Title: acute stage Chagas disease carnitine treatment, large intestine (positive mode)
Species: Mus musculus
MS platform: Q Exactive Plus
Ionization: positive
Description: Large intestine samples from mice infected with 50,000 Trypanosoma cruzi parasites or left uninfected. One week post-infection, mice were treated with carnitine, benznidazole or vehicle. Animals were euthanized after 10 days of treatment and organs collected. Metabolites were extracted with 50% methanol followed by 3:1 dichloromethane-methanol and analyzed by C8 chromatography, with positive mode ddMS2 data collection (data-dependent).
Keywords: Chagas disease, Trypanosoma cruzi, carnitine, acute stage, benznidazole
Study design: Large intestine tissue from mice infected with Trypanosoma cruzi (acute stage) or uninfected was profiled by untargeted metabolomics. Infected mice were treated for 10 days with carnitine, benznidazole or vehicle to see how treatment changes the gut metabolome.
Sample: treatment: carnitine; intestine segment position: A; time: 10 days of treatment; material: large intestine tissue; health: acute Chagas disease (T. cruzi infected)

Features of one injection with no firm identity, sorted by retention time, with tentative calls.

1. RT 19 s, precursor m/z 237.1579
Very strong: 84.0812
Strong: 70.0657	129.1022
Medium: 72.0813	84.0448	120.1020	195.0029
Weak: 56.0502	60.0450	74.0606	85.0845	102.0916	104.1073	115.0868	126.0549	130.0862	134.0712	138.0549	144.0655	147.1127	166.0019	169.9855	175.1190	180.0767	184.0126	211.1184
By mass alone: 147.1127 C6H15N2O2+, 120.1020 C5H14NO2+, 104.1073 C5H14NO+, 84.0812 C5H10N+, 84.0448 C4H6NO+, 74.0606 C3H8NO+, 72.0813 C4H10N+, 70.0657 C4H8N+, 56.0502 C3H6N+. Possible markers: 84.0812 (lysine or pipecolate immonium), 70.0657 (proline immonium).

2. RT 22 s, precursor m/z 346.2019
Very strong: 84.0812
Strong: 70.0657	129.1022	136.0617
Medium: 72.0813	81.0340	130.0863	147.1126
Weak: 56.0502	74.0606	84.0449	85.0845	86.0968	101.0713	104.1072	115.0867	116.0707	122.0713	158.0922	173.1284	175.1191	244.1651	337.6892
By mass alone: 147.1126 C6H15N2O2+, 122.0713 C6H8N3+, 86.0968 C5H12N+, 84.0812 C5H10N+, 84.0449 C4H6NO+, 81.0340 C5H5O+, 74.0606 C3H8NO+, 72.0813 C4H10N+, 70.0657 C4H8N+, 56.0502 C3H6N+. Possible markers: 84.0812 (lysine or pipecolate immonium), 70.0657 (proline immonium).

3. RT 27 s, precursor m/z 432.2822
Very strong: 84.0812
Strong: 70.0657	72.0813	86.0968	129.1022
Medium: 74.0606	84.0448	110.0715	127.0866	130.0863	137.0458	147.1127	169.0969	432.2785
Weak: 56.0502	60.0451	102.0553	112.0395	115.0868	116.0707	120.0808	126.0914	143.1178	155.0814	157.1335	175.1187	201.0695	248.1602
By mass alone: 147.1127 C6H15N2O2+, 120.0808 C8H10N+, 116.0707 C5H10NO2+, 115.0868 C5H11N2O+, 112.0395 C5H6NO2+, 102.0553 C4H8NO2+, 86.0968 C5H12N+, 84.0812 C5H10N+, 84.0448 C4H6NO+, 74.0606 C3H8NO+, 72.0813 C4H10N+, 70.0657 C4H8N+, 60.0451 C2H6NO+, 56.0502 C3H6N+. Possible markers: 86.0968 (leucine or isoleucine immonium), 84.0812 (lysine or pipecolate immonium), 84.0448 (glutamate or glutamine fragment). Candidate ion formulas, none certain: C19H38N5O6+, score 0.12.

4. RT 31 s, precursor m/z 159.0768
Very strong: 70.0657 [C4H8N+ (loss of C2H3NO3)]	84.0812 [C5H10N+ (loss of CHNO3)]
Strong: 72.0813 [C4H10N+ (loss of C2HNO3)]	86.0968	98.0604 [C5H8NO+ (loss of CH3NO2)]	101.0600 [C5H9O2+ (loss of CH2N2O)]	142.0862
Medium: 55.0549 [C4H7+]	56.0502 [C3H6N+]	60.0814 [C3H10N+ (loss of C3HNO3)]	69.0704 [C5H9+ (loss of CH2N2O3)]	72.9377	85.0288 [C4H5O2+ (loss of C2H6N2O)]	86.0604 [C4H8NO+ (loss of C2H3NO2)]	100.0760 [C5H10NO+ (loss of CHNO2)]	112.0759	112.1122	113.0711 [C5H9N2O+ (loss of CH2O2)]	113.9638	118.0652	129.1022	130.0862
Weak: 59.0498 [C3H7O+]	60.0451 [C2H6NO+ (loss of C4H5NO2)]	84.0448 [C4H6NO+ (loss of C2H5NO2)]	114.0551 [C5H8NO2+ (loss of CH3NO)]	116.0707 [C5H10NO2+ (loss of HNCO)]	159.0766 [precursor]
C6H11N2O3+; most likely C6H10N2O3 as [M+H]+. No structure assigned. Estimated probability 0.79.

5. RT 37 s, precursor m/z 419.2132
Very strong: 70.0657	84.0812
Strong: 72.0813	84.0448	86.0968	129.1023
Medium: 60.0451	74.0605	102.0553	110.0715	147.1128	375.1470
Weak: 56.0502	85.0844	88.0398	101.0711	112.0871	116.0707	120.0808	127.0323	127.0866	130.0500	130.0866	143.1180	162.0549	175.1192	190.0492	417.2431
By mass alone: 147.1128 C6H15N2O2+, 130.0500 C5H8NO3+, 120.0808 C8H10N+, 116.0707 C5H10NO2+, 102.0553 C4H8NO2+, 101.0711 C4H9N2O+, 88.0398 C3H6NO2+, 86.0968 C5H12N+, 84.0812 C5H10N+, 84.0448 C4H6NO+, 74.0605 C3H8NO+, 72.0813 C4H10N+, 70.0657 C4H8N+, 60.0451 C2H6NO+, 56.0502 C3H6N+. Possible markers: 86.0968 (leucine or isoleucine immonium), 84.0812 (lysine or pipecolate immonium), 84.0448 (glutamate or glutamine fragment). Candidate ion formulas, none certain: C17H31N4O8+, score 0.20.

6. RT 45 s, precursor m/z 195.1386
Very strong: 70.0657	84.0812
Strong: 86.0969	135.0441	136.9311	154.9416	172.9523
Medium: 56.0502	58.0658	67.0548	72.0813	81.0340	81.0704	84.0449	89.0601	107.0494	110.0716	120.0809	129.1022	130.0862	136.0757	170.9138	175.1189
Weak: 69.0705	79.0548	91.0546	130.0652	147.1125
By mass alone: 120.0809 C8H10N+, 91.0546 C7H7+, 89.0601 C4H9O2+, 86.0969 C5H12N+, 81.0704 C6H9+, 81.0340 C5H5O+, 79.0548 C6H7+, 72.0813 C4H10N+, 69.0705 C5H9+, 67.0548 C5H7+, 58.0658 C3H8N+. Possible markers: 120.0809 (phenylalanine immonium), 86.0969 (leucine or isoleucine immonium).

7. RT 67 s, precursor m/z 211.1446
Very strong: 70.0657 [C4H8N+]	84.0812 [C5H10N+]
Strong: 72.0813 [C4H10N+]	86.0968 [C5H12N+]	120.0808 [C8H10N+ (loss of C3H9NO2)]	211.1440 [precursor]
Medium: 55.0549 [C4H7+]	56.0501 [C3H6N+]	56.9654	57.0704 [C4H9+]	67.0548 [C5H7+]	69.0704 [C5H9+]	71.0860 [C5H11+]	79.0548 [C6H7+]	81.0703 [C6H9+]	83.0496 [C5H7O+]	84.0448 [C4H6NO+]	91.0545 [C7H7+]	93.0702 [C7H9+]	95.0859 [C7H11+]	98.0604 [C5H8NO+]	110.0714	129.1022 [C6H13N2O+ (loss of C5H6O)]	170.9138	186.9680	187.9164	188.9245	193.9298
Best ion formula, uncertain: C11H19N2O2+. Estimated probability 0.84.

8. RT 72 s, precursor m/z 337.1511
Very strong: 70.0657 [C4H8N+]	84.0812 [C5H10N+]
Strong: 72.0813 [C4H10N+]	86.0968 [C5H12N+]	120.0808 [C8H10N+]
Medium: 56.0502 [C3H6N+]	60.0451 [C2H6NO+]	74.0606 [C3H8NO+]	84.0448 [C4H6NO+]	102.0552 [C4H8NO2+]	110.0714 [C5H8N3+]	112.1123 [C7H14N+]	129.1022 [C6H13N2O+]	159.1125 [C7H15N2O2+]
Weak: 55.0549 [C4H7+]	67.0548 [C5H7+]	69.0704 [C5H9+]	81.0339 [C5H5O+]	81.0704 [C6H9+]	87.0556 [C3H7N2O+]	116.0710 [C5H10NO2+]	129.1385 [C7H17N2+]	130.0863 [C6H12NO2+]	136.0757 [C8H10NO+]	147.1123 [C6H15N2O2+]	175.1187 [C6H15N4O2+]	177.1019 [C10H13N2O+]	187.1070
Best ion formula, uncertain: C15H21N4O5+. This spectrum alone may not be enough to confirm it. Estimated probability 0.61.
Structure candidates for C15H20N4O5 [M+H]+, most likely first: Gly-Asn-Phe, NCC(=O)NC(CC(N)=O)C(=O)NC(Cc1ccccc1)C(=O)O, p=0.30; not listed, p=0.70

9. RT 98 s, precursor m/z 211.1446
Very strong: 70.0657 [C4H8N+]
Strong: 84.0812 [C5H10N+]	86.0968 [C5H12N+]	120.0808 [C8H10N+ (loss of C3H9NO2)]	211.1445 [precursor]
Medium: 55.0549 [C4H7+]	56.9655	67.0549 [C5H7+]	69.0704 [C5H9+]	71.0496 [C4H7O+]	72.0813 [C4H10N+]	79.0547 [C6H7+]	81.0704 [C6H9+]	83.0858 [C6H11+]	84.0448 [C4H6NO+]	88.0759 [C4H10NO+]	91.0545 [C7H7+]	93.0703 [C7H9+]	95.0859 [C7H11+]	98.0603 [C5H8NO+]	110.0713	129.1021 [C6H13N2O+ (loss of C5H6O)]	170.9138	186.9673	187.0076	187.9163	188.9247	193.9301
Best ion formula, uncertain: C11H19N2O2+. Estimated probability 0.66.

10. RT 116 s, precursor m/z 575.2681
Very strong: 70.0657 [C4H8N+]	84.0812 [C5H10N+]
Strong: 84.0448 [C4H6NO+]	86.0968 [C5H12N+]	89.0713 [C3H9N2O+]	129.1023 [C6H13N2O+]	200.1024
Medium: 56.0501 [C3H6N+]	72.0812 [C4H10N+]	74.0605 [C3H8NO+]	83.0608 [C4H7N2+]	88.0398 [C3H6NO2+]	101.0712 [C4H9N2O+]	102.0550 [C4H8NO2+]	110.0714 [C5H8N3+]	132.1017 [C6H14NO2+]	136.0755 [C8H10NO+]	138.0547 [C7H8NO2+]	166.0498 [C8H8NO3+]	183.0768 [C8H11N2O3+]	201.1236 [C9H17N2O3+]	329.1449	358.1593
Weak: 60.0450 [C2H6NO+]	87.0558 [C3H7N2O+]	130.0500 [C5H8NO3+]	155.0816 [C7H11N2O2+]	376.1713 [C15H26N3O8+]
C23H39N6O11+; most likely C23H38N6O11 as [M+H]+. No structure assigned. A better scan would help confirm this. Estimated probability 0.86.

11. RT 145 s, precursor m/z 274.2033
Very strong: 85.0288 [C4H5O2+]
Strong: 274.2008 [precursor]
Medium: 123.0440 [C7H7O2+]
Weak: 60.0814 [C3H10N+]	67.0548 [C5H7+]	69.0704	70.0657	79.0547	81.0704 [C6H9+]	84.0812 [C5H10N+]	85.1016	86.0321	86.0968 [C5H12N+]	91.0546 [C7H7+]	93.0702	95.0494 [C6H7O+]	95.0859 [C7H11+]	105.0701	107.0493 [C7H7O+]	109.1014	111.0442 [C6H7O2+]	135.0441	137.0457	139.0390 [C7H7O3+]	163.0388	179.0337	215.1273 [C11H19O4+ (loss of C3H9N)]	237.1597
Best ion formula, uncertain: C14H28NO4+. Estimated probability 0.60.

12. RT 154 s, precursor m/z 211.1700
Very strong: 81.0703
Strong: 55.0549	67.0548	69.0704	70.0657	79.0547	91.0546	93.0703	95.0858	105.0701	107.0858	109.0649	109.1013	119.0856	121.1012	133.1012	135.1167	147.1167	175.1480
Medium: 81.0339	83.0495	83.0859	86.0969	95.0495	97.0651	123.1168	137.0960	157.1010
By mass alone: 135.1167 C10H15+, 123.1168 C9H15+, 121.1012 C9H13+, 109.1013 C8H13+, 107.0858 C8H11+, 95.0858 C7H11+, 95.0495 C6H7O+, 93.0703 C7H9+, 83.0859 C6H11+, 83.0495 C5H7O+, 81.0703 C6H9+, 81.0339 C5H5O+, 79.0547 C6H7+, 69.0704 C5H9+, 67.0548 C5H7+, 55.0549 C4H7+.

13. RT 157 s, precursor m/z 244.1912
Very strong: 226.1797 [C13H24NO2+ (loss of H2O)]
Strong: 107.0493 [C7H7O+]	123.0441 [C7H7O2+]	133.0647 [C9H9O+]
Medium: 55.0549 [C4H7+]	57.0705 [C4H9+]	67.0548 [C5H7+]	69.0705 [C5H9+]	79.0546 [C6H7+]	81.0703 [C6H9+]	83.0860 [C6H11+]	85.0289 [C4H5O2+]	93.0703 [C7H9+]	95.0859 [C7H11+]	105.0701 [C8H9+]	107.0857 [C8H11+]	163.1478 [C12H19+ (loss of CH7NO3)]	180.1744 [C12H22N+ (loss of CH2O2 + H2O)]	227.1830	229.1255
Weak: 58.9957	70.0657 [C4H8N+]	86.0968 [C5H12N+]	97.1014 [C7H13+]	109.1013 [C8H13+]	121.1012 [C9H13+]	142.1589 [C9H20N+]	208.1693 [C13H22NO+ (loss of 2 H2O)]
Best ion formula, uncertain: C13H26NO3+. Estimated probability 0.89.

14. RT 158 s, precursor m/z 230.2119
Very strong: 55.0549 [C4H7+]	69.0704 [C5H9+]	81.0703 [C6H9+]	177.1635 [C13H21+ (loss of 2 H2O + NH3)]	204.1381
Strong: 57.0706 [C4H9+]	67.0548 [C5H7+]	70.0657 [C4H8N+]	83.0860 [C6H11+]	85.0289 [C4H5O2+]	93.0702 [C7H9+]	95.0858 [C7H11+]	97.0651 [C6H9O+]	97.1014 [C7H13+]	105.0702 [C8H9+]	107.0857 [C8H11+]	109.1013 [C8H13+]	121.1013 [C9H13+]	195.1742 [C13H23O+ (loss of H2O + NH3)]	212.2007 [C13H26NO+ (loss of H2O)]
Medium: 71.0861 [C5H11+]	72.0813 [C4H10N+]	79.0547 [C6H7+]	84.0811 [C5H10N+]	86.0969 [C5H12N+]	91.0546 [C7H7+]	131.0853	135.1169 [C10H15+ (loss of C3H13NO2)]
C13H28NO2+; most likely C13H27NO2 as [M+H]+. No structure assigned. Likely class: Fatty Acyls. Estimated probability 0.77.
Structure candidates for C13H27NO2 [M+H]+, most likely first: NC(=O)CCCCCCCCCCCCO (in silico), p=0.07; 13-amino-tridecanoic acid, NCCCCCCCCCCCCC(=O)O, p=0.05; 12-aminotridecanoic acid, CC(N)CCCCCCCCCCC(=O)O, p=0.05; not listed, p=0.83

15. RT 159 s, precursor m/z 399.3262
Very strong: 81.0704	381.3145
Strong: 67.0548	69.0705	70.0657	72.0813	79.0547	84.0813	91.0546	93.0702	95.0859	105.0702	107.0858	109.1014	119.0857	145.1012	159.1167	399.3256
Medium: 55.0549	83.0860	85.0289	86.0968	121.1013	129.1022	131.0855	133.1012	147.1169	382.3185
By mass alone: 159.1167 C12H15+, 147.1169 C11H15+, 145.1012 C11H13+, 133.1012 C10H13+, 131.0855 C10H11+, 121.1013 C9H13+, 119.0857 C9H11+, 109.1014 C8H13+, 107.0858 C8H11+, 105.0702 C8H9+, 95.0859 C7H11+, 93.0702 C7H9+, 91.0546 C7H7+, 86.0968 C5H12N+, 85.0289 C4H5O2+, 84.0813 C5H10N+, 83.0860 C6H11+, 81.0704 C6H9+, 79.0547 C6H7+, 72.0813 C4H10N+, 70.0657 C4H8N+, 69.0705 C5H9+, 67.0548 C5H7+, 55.0549 C4H7+. Possible markers: 91.0546 (benzyl or tropylium), 86.0968 (leucine or isoleucine immonium), 84.0813 (lysine or pipecolate immonium).

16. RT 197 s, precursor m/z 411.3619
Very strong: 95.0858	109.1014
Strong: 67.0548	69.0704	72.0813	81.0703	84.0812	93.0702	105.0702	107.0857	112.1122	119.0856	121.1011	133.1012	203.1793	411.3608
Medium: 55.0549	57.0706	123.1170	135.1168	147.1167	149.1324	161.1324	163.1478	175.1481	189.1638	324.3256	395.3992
By mass alone: 163.1478 C12H19+, 161.1324 C12H17+, 149.1324 C11H17+, 147.1167 C11H15+, 135.1168 C10H15+, 133.1012 C10H13+, 123.1170 C9H15+, 121.1011 C9H13+, 119.0856 C9H11+, 112.1122 C7H14N+, 109.1014 C8H13+, 107.0857 C8H11+, 105.0702 C8H9+, 95.0858 C7H11+, 93.0702 C7H9+, 84.0812 C5H10N+, 81.0703 C6H9+, 72.0813 C4H10N+, 69.0704 C5H9+, 67.0548 C5H7+, 57.0706 C4H9+, 55.0549 C4H7+. Possible markers: 84.0812 (lysine or pipecolate immonium).

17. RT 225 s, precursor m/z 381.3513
Very strong: 381.3509 [precursor]
Strong: 81.0703 [C6H9+]	95.0858 [C7H11+]	107.0857 [C8H11+]	109.1013 [C8H13+]	135.1168 [C10H15+]	147.1167 [C11H15+]	161.1322 [C12H17+]
Medium: 55.0549 [C4H7+]	57.0706 [C4H9+]	67.0548 [C5H7+]	69.0704 [C5H9+]	79.0547 [C6H7+]	83.0858 [C6H11+]	91.0545 [C7H7+]	93.0702 [C7H9+]	97.1014 [C7H13+]	105.0701 [C8H9+]	119.0854 [C9H11+]	121.1011 [C9H13+]	123.1167 [C9H15+]	133.1011 [C10H13+]	145.1009 [C11H13+]	149.1323 [C11H17+]	159.1166 [C12H15+]	173.1324 [C13H17+]	175.1480 [C13H19+]	184.0728
C28H45+; most likely C28H46O as [M+H-H2O]+. No structure assigned. Likely class: Steroids and steroid derivatives. Estimated probability 0.72.
Structure candidates for C28H46O [M+H-H2O]+, most likely first: 24-Methylenecholesterol, C=C(CCC(C)C1CCC2C3CC=C4CC(O)CCC4(C)C3CCC12C)C(C)C, p=0.12; not listed, p=0.88

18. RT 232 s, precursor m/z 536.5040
Very strong: 262.2524 [C18H32N+]
Medium: 82.0656 [C5H8N+]	263.2557
Weak: 55.0549 [C4H7+]	56.0502 [C3H6N+]	67.0548 [C5H7+]	69.0704	79.0547 [C6H7+]	81.0703 [C6H9+]	93.0703	95.0858 [C7H11+]	96.0812 [C6H10N+]	250.2525 [C17H32N+]	280.2629 [C18H34NO+]	518.4932 [C34H64NO2+ (loss of H2O)]	519.4973
Tentatively the lipid Cer 34:2;O2 (C34H65NO3, [M+H]+). Estimated probability 0.51.

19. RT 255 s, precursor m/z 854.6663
Very strong: 184.0732 [C5H15NO4P+]
Strong: 86.0968 [C5H12N+]
Medium: 124.9999 [C2H6O4P+]	854.6669 [precursor]
Weak: 60.0815 [C3H10N+]	71.0735	98.9844	185.0767	673.5188
Best ion formula, uncertain: C49H93NO8P+.
